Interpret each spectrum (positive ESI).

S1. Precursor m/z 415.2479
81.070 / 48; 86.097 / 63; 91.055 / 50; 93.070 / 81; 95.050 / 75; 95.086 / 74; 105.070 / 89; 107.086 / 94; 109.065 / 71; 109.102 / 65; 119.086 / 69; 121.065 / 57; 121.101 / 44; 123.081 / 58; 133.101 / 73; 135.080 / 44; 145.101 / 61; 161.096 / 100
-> Fragments with one fitting formula: 145.101 C11H13+, 135.080 C9H11O+, 133.101 C10H13+, 123.081 C8H11O+, 121.101 C9H13+, 121.065 C8H9O+, 119.086 C9H11+, 109.102 C8H13+, 109.065 C7H9O+, 107.086 C8H11+, 105.070 C8H9+, 95.086 C7H11+, 95.050 C6H7O+, 93.070 C7H9+, 91.055 C7H7+, 86.097 C5H12N+, 81.070 C6H9+. Possible markers: 91.055 (benzyl or tropylium), 86.097 (leucine or isoleucine immonium). Elutes at 574 s.

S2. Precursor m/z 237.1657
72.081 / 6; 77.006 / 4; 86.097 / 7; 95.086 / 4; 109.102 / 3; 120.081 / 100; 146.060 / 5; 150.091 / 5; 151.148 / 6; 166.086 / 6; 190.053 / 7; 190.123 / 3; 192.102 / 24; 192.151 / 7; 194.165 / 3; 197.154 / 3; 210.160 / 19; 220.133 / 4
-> Fragments with one fitting formula: 151.148 C11H19+, 72.081 C4H10N+. Elutes at 575 s.

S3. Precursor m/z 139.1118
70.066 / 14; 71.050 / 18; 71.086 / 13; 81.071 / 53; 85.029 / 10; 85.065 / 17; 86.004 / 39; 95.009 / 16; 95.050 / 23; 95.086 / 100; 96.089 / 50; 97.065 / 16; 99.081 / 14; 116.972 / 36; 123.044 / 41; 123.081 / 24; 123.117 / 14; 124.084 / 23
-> Precursor loses C3H6 to 97.065, C5H8 to 71.050. Fragments with one fitting formula: 123.117 C9H15+, 123.081 C8H11O+, 99.081 C6H11O+, 97.065 C6H9O+, 95.086 C7H11+, 95.050 C6H7O+, 85.065 C5H9O+, 81.071 C6H9+, 71.050 C4H7O+, 70.066 C4H8N+. Elutes at 577 s.

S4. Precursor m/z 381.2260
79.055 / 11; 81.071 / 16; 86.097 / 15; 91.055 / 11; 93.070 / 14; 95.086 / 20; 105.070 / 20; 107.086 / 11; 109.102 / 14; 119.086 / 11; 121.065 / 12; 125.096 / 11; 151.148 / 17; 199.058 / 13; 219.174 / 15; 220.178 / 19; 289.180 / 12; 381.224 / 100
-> Precursor loses C6H10O5 to 219.174. Fragments with one fitting formula: 151.148 C11H19+, 125.096 C8H13O+, 121.065 C8H9O+, 119.086 C9H11+, 109.102 C8H13+, 107.086 C8H11+, 105.070 C8H9+, 95.086 C7H11+, 93.070 C7H9+, 91.055 C7H7+, 86.097 C5H12N+, 81.071 C6H9+, 79.055 C6H7+. Possible markers: 91.055 (benzyl or tropylium), 86.097 (leucine or isoleucine immonium). Elutes at 580 s.

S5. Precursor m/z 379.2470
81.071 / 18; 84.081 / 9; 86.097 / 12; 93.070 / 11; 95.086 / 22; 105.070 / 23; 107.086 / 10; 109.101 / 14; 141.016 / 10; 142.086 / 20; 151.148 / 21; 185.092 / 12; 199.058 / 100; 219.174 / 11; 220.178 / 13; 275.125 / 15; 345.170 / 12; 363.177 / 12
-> Fragments with one fitting formula: 151.148 C11H19+, 142.086 C7H12NO2+, 109.101 C8H13+, 107.086 C8H11+, 105.070 C8H9+, 95.086 C7H11+, 93.070 C7H9+, 86.097 C5H12N+, 84.081 C5H10N+, 81.071 C6H9+. Elutes at 581 s.

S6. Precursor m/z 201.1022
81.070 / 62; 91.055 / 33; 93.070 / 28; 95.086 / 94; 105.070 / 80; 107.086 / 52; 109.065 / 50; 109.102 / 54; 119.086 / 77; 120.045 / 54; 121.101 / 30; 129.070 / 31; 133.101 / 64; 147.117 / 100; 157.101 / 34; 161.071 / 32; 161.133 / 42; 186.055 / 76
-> The ion is C12H13N2O+. Another ion of the same compound would help confirm this. Elutes at 582 s.
Annotated peaks: 161.071: C9H9N2O+ loss of C3H4; 133.101: C10H13+ loss of C2N2O; 129.070: C10H9+ loss of C2H4N2O; 120.045: C7H6NO+ loss of C5H7N; 119.086: C9H11+ loss of C3H2N2O; 109.065: C7H9O+ loss of C5H4N2; 107.086: C8H11+ loss of C4H2N2O; 105.070: C8H9+ loss of C4H4N2O; 93.070: C7H9+ loss of C5H4N2O; 91.055: C7H7+ loss of C5H6N2O; 81.070: C6H9+ loss of C6H4N2O

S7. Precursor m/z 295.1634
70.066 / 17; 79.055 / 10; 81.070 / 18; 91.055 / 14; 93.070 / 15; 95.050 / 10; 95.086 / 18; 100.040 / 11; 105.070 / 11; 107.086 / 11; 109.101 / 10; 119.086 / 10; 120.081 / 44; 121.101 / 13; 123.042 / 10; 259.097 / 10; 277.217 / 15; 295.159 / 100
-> Fragments with one fitting formula: 121.101 C9H13+, 109.101 C8H13+, 107.086 C8H11+, 100.040 C4H6NO2+, 95.086 C7H11+, 95.050 C6H7O+, 93.070 C7H9+, 91.055 C7H7+, 81.070 C6H9+, 79.055 C6H7+, 70.066 C4H8N+. Possible markers: 91.055 (benzyl or tropylium), 70.066 (proline immonium). Elutes at 583 s.

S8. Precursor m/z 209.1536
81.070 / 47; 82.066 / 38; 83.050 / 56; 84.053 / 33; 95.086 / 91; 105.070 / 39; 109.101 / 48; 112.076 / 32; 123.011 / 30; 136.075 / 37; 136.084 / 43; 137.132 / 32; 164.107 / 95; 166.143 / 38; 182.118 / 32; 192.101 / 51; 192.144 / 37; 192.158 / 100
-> Fragments with one fitting formula: 137.132 C10H17+, 136.075 C8H10NO+, 109.101 C8H13+, 105.070 C8H9+, 95.086 C7H11+, 83.050 C5H7O+, 81.070 C6H9+. Possible markers: 136.075 (tyrosine immonium). Elutes at 583 s.

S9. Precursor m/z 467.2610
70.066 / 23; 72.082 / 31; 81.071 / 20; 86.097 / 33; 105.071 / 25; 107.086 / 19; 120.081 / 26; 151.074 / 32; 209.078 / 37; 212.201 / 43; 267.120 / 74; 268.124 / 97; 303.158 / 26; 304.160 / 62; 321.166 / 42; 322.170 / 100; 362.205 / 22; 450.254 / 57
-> Fragments with one fitting formula: 120.081 C8H10N+, 86.097 C5H12N+, 81.071 C6H9+. Possible markers: 120.081 (phenylalanine immonium), 86.097 (leucine or isoleucine immonium). Elutes at 588 s.

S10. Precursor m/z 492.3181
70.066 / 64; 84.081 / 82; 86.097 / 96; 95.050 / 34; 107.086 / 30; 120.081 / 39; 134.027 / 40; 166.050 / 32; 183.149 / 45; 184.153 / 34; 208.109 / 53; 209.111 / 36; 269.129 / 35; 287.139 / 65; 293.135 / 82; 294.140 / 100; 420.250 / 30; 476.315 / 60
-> Fragments with one fitting formula: 120.081 C8H10N+, 107.086 C8H11+, 95.050 C6H7O+, 86.097 C5H12N+, 84.081 C5H10N+. Possible markers: 120.081 (phenylalanine immonium), 86.097 (leucine or isoleucine immonium), 84.081 (lysine or pipecolate immonium). Elutes at 590 s.

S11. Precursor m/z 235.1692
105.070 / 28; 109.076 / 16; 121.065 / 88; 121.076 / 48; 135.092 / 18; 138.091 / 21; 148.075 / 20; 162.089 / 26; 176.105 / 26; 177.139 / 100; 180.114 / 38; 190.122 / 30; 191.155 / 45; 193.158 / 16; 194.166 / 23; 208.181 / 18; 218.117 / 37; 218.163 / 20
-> Fragments with one fitting formula: 121.065 C8H9O+, 105.070 C8H9+. Elutes at 590 s.

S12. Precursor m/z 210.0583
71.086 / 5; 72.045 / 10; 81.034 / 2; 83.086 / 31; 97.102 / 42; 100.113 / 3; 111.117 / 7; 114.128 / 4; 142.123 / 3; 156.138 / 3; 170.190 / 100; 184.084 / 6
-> The ion is C10H12NO2S+. A better scan would help confirm this. Some main peaks are unassigned, so the spectrum may be mixed. Elutes at 590 s.

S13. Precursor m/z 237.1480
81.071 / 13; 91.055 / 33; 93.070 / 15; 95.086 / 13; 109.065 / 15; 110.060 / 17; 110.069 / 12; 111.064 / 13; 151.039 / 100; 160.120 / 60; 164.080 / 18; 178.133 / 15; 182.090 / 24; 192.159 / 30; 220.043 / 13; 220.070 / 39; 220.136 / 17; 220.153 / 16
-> Fragments with one fitting formula: 109.065 C7H9O+, 95.086 C7H11+, 93.070 C7H9+, 91.055 C7H7+, 81.071 C6H9+. Possible markers: 91.055 (benzyl or tropylium). Elutes at 591 s.

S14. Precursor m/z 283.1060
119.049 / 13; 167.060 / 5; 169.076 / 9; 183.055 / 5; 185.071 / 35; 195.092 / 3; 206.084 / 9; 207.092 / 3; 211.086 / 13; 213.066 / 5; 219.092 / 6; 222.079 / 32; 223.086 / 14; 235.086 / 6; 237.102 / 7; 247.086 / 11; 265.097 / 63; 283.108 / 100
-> Candidate ion formulas, none certain: C8H19N4O5S+, score 0.28; C12H21NaO4P+, score 0.16. Precursor loses H2O to 265.097, 2 H2O to 247.086, CH2O2 to 237.102, C2H4O2 to 223.086. Elutes at 592 s.

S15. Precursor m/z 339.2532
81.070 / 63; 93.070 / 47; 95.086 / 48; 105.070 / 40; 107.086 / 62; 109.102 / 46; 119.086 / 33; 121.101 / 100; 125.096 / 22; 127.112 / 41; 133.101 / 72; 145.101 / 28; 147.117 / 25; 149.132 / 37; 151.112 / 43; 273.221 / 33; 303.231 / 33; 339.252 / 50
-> Fragments with one fitting formula: 151.112 C10H15O+, 149.132 C11H17+, 147.117 C11H15+, 133.101 C10H13+, 127.112 C8H15O+, 125.096 C8H13O+, 121.101 C9H13+, 119.086 C9H11+, 109.102 C8H13+, 107.086 C8H11+, 105.070 C8H9+, 95.086 C7H11+, 93.070 C7H9+, 81.070 C6H9+. Elutes at 596 s.

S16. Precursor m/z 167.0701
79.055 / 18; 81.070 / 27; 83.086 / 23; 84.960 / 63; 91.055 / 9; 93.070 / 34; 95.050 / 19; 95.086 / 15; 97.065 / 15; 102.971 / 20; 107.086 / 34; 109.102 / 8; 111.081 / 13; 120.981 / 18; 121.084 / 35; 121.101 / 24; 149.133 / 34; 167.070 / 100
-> C9H11O3+; most likely C9H10O3 as [M+H]+. No structure assigned. Elutes at 596 s.
Annotated peaks: 167.070: C9H11O3+ (precursor); 111.081: C7H11O+ loss of C2O2; 97.065: C6H9O+ loss of C3H2O2; 95.086: C7H11+ loss of C2O3; 95.050: C6H7O+ loss of C3H4O2; 93.070: C7H9+ loss of C2H2O3; 91.055: C7H7+ loss of C2H4O3; 83.086: C6H11+ loss of C3O3; 81.070: C6H9+ loss of C3H2O3; 79.055: C6H7+ loss of C3H4O3

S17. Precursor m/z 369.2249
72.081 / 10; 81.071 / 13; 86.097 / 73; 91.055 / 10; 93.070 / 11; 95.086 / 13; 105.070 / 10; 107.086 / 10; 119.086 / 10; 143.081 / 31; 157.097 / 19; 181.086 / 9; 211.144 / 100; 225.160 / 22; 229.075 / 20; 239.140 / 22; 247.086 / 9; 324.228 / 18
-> Candidate ion formulas, none certain: C16H29N6O4+, score 0.09. Fragments with one fitting formula: 157.097 C7H13N2O2+, 143.081 C6H11N2O2+, 119.086 C9H11+, 107.086 C8H11+, 105.070 C8H9+, 95.086 C7H11+, 93.070 C7H9+, 91.055 C7H7+, 86.097 C5H12N+, 81.071 C6H9+. Possible markers: 86.097 (leucine or isoleucine immonium). Elutes at 597 s.

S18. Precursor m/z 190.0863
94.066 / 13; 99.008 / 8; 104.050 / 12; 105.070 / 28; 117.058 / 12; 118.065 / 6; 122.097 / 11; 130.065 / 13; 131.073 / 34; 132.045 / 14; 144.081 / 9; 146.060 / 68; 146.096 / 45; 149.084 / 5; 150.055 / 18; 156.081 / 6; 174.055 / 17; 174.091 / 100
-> The ion is C11H12NO2+. Elutes at 598 s.
Annotated peaks: 174.055: C10H8NO2+ loss of CH4; 150.055: C8H8NO2+ loss of C3H4; 146.096: C10H12N+ loss of CO2; 146.060: C9H8NO+ loss of C2H4O; 144.081: C10H10N+ loss of CH2O2; 132.045: C8H6NO+ loss of C3H6O; 131.073: C9H9N+•; 130.065: C9H8N+ loss of C2H4O2; 118.065: C8H8N+ loss of C3H4O2; 117.058: C8H7N+•; 105.070: C8H9+ loss of C3H3NO2; 104.050: C7H6N+ loss of C4H6O2; 94.066: C6H8N+ loss of C5H4O2

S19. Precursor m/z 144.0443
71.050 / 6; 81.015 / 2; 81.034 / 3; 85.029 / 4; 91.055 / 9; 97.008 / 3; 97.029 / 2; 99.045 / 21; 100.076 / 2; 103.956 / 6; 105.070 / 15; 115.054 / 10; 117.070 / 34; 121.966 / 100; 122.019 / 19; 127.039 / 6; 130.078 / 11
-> Fragments with one fitting formula: 91.055 C7H7+. Elutes at 598 s.

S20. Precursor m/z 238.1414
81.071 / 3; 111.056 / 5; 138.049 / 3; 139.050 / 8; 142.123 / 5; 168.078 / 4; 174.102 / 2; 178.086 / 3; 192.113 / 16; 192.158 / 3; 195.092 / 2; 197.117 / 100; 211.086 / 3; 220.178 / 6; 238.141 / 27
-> Candidate ion formulas, none certain: C11H21NNaO3+, score 0.08. Elutes at 598 s.

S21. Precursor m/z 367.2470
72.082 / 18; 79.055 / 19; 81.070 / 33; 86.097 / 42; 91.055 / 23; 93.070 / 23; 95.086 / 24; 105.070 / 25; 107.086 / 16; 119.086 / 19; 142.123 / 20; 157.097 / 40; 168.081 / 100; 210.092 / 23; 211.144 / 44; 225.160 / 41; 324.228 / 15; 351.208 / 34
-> Fragments with one fitting formula: 157.097 C7H13N2O2+, 142.123 C8H16NO+, 119.086 C9H11+, 107.086 C8H11+, 105.070 C8H9+, 95.086 C7H11+, 93.070 C7H9+, 91.055 C7H7+, 86.097 C5H12N+, 81.070 C6H9+, 79.055 C6H7+. Possible markers: 91.055 (benzyl or tropylium), 86.097 (leucine or isoleucine immonium). Elutes at 600 s.

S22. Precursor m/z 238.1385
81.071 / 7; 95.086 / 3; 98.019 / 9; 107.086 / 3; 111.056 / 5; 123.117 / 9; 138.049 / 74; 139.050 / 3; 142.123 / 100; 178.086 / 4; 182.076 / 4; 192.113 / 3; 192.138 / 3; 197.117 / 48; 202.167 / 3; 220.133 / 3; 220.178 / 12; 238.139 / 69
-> Fragments with one fitting formula: 123.117 C9H15+, 81.071 C6H9+. Elutes at 601 s.

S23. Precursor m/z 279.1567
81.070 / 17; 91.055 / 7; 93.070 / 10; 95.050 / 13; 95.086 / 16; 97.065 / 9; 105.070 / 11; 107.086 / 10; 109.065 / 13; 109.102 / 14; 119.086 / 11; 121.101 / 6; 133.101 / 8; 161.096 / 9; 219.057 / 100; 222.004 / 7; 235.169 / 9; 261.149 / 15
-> C14H24NaO4+; most likely C14H24O4 as [M+Na]+. No structure assigned. Elutes at 601 s.

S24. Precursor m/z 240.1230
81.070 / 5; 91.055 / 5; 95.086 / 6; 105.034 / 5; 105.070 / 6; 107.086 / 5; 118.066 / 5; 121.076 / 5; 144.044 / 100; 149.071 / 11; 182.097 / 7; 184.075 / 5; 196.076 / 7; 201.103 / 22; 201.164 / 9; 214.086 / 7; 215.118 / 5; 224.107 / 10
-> Tentative composition C12H18NO4+. Another ion of the same compound would help confirm this. Elutes at 603 s.
Annotated peaks: 107.086: C8H11+ loss of C4H7NO4; 105.070: C8H9+ loss of C4H9NO4; 105.034: C7H5O+ loss of C5H13NO3; 95.086: C7H11+ loss of C5H7NO4; 91.055: C7H7+ loss of C5H11NO4; 81.070: C6H9+ loss of C6H9NO4

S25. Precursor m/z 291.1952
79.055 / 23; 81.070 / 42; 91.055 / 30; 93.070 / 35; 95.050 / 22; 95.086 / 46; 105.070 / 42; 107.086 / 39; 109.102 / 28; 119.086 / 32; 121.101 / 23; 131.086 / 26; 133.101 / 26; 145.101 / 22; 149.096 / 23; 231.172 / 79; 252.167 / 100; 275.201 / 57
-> The ion is C18H27O3+. Elutes at 604 s.
Annotated peaks: 149.096: C10H13O+ loss of C8H14O2; 145.101: C11H13+ loss of C7H14O3; 133.101: C10H13+ loss of C8H14O3; 131.086: C10H11+ loss of C8H16O3; 121.101: C9H13+ loss of C9H14O3; 119.086: C9H11+ loss of C9H16O3; 109.102: C8H13+ loss of C10H14O3; 107.086: C8H11+ loss of C10H16O3; 105.070: C8H9+ loss of C10H18O3; 95.086: C7H11+ loss of C11H16O3; 95.050: C6H7O+ loss of C12H20O2; 93.070: C7H9+ loss of C11H18O3; 91.055: C7H7+; 81.070: C6H9+; 79.055: C6H7+

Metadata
Mass spectrometer: Q Exactive
Run details: medium: MYM; extract: methanol; run type: medium control
Dataset: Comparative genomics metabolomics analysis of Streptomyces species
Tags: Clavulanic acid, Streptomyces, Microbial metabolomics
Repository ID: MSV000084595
